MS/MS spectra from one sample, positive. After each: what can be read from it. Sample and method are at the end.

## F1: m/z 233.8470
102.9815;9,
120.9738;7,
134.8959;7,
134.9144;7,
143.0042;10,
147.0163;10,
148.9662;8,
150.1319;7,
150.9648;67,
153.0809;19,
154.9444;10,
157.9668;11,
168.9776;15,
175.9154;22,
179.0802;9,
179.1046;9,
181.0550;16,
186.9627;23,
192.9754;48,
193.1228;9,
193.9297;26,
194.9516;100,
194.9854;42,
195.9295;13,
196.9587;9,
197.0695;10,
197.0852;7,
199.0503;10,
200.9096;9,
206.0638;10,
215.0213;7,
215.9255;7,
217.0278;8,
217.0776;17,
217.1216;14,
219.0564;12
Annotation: Reads as inorganic or metal-containing ion. (p = 0.65). Elutes at 0.1 min.

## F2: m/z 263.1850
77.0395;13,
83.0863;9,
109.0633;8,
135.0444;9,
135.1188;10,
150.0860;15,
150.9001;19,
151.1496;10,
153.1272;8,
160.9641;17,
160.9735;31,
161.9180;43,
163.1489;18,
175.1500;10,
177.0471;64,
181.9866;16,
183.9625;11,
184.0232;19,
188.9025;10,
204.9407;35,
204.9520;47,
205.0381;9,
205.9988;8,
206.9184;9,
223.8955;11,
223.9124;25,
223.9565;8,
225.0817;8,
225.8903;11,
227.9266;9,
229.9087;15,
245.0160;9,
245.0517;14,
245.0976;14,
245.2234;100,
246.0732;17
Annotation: Fragments with one fitting formula: 163.1489 C12H19+, 83.0863 C6H11+. Elutes at 0.1 min.

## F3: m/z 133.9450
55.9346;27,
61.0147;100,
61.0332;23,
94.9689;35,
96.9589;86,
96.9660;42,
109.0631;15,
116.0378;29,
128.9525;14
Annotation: Reads as inorganic or metal-containing ion. A better scan would help confirm this. (p = 0.72). Elutes at 0.1 min.

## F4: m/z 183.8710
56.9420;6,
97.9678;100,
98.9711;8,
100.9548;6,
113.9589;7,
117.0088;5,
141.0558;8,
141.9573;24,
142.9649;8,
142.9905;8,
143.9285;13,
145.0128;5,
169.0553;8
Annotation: Reads as inorganic or metal-containing ion. (p = 0.80). Elutes at 0.1 min.

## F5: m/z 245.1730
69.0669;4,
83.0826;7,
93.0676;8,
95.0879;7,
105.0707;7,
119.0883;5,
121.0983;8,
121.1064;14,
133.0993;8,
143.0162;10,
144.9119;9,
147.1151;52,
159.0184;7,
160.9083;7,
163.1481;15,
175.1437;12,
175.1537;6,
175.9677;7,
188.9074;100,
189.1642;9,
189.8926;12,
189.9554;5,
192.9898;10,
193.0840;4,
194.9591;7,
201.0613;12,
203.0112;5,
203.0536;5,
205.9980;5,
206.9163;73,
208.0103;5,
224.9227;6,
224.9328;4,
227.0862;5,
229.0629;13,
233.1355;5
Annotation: Unknown. Elutes at 0.1 min.

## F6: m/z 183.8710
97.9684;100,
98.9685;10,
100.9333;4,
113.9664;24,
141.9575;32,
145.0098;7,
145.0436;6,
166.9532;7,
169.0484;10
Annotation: Reads as inorganic or metal-containing ion. (p = 0.80). Elutes at 0.1 min.

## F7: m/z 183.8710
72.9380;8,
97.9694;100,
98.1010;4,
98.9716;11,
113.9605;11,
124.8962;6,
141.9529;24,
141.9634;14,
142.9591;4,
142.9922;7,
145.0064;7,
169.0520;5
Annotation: Reads as inorganic or metal-containing ion. (p = 0.80). Elutes at 0.1 min.

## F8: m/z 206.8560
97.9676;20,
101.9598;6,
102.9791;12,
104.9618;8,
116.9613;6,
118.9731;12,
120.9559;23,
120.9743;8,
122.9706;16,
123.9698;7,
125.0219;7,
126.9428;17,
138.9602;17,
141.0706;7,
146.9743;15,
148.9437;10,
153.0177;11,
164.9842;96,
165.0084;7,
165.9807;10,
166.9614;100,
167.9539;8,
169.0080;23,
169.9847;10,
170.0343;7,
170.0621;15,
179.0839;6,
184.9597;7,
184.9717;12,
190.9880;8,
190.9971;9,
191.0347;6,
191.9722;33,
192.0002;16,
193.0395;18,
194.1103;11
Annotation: Reads as inorganic or metal-containing ion. (p = 0.65). Elutes at 0.1 min.

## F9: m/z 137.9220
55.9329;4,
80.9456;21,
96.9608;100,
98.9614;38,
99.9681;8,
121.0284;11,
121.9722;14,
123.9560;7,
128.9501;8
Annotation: Reads as inorganic or metal-containing ion. (p = 0.80). Elutes at 0.1 min.

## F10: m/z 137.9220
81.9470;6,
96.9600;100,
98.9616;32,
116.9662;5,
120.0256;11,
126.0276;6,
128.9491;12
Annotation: Reads as inorganic or metal-containing ion. (p = 0.80). Elutes at 0.1 min.

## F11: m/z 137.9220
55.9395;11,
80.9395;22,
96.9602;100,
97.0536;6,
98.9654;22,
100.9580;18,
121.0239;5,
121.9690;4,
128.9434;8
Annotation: Reads as inorganic or metal-containing ion. (p = 0.80). Elutes at 0.1 min.

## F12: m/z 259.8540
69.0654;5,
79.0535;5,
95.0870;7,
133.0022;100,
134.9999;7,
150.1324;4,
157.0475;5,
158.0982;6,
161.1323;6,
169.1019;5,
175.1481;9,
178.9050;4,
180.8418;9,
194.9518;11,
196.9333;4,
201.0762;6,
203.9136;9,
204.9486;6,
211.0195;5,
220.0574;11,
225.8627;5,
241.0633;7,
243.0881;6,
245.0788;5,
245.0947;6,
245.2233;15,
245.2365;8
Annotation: No confident match or formula. Elutes at 0.2 min.

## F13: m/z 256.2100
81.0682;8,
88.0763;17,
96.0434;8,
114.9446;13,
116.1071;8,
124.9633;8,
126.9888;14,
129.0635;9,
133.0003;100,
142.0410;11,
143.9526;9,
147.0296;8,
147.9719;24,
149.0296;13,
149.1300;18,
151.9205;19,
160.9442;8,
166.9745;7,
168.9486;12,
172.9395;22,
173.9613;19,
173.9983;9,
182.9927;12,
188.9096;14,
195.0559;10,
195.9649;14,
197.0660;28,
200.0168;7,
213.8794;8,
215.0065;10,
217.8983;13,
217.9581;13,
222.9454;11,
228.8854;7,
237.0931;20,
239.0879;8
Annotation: No annotation. Elutes at 0.2 min.

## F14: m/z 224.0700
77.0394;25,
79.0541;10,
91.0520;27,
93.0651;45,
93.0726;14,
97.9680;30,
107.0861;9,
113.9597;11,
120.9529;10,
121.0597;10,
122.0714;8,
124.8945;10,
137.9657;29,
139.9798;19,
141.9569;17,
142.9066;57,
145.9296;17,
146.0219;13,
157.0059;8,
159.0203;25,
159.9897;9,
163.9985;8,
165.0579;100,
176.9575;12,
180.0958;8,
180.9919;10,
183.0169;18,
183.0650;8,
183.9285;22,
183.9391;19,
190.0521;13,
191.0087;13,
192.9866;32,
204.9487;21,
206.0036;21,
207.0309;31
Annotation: Reads as inorganic or metal-containing ion. A better scan would help confirm this. (p = 0.78). Elutes at 0.2 min.

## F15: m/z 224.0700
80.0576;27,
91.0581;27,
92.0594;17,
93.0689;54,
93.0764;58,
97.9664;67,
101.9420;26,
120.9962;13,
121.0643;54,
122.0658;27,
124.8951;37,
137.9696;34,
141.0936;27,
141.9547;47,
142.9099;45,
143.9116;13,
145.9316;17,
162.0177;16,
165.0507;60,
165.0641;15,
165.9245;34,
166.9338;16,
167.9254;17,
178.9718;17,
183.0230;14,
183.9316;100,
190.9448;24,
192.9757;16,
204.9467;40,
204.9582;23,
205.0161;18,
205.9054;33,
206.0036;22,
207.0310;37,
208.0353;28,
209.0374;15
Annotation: Reads as inorganic or metal-containing ion. A better scan would help confirm this. (p = 0.78). Elutes at 0.2 min.

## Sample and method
Species: Lecanicillium psalliotae
Mass spectrometer: Xevo TQ MS
Study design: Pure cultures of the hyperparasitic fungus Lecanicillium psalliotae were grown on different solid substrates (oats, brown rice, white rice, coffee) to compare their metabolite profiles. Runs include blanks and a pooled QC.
Strain: H35
Medium: brown rice
Dataset: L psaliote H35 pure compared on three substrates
Keywords: Hyperparasite fungi
